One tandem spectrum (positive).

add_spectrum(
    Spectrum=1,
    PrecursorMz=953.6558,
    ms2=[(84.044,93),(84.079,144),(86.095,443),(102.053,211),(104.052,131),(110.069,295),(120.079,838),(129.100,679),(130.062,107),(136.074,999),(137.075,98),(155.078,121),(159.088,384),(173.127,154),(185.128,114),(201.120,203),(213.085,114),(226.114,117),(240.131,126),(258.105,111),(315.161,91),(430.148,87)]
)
Small ions: 86.095 C5H12N+, 84.079 C5H10N+. No formula scored well. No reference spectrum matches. Retention 315 s.

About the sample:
Species: Homo sapiens
Instrument: impact
Run details: material: intestinal biopsy; clinical group: inflammatory bowel disease
Repository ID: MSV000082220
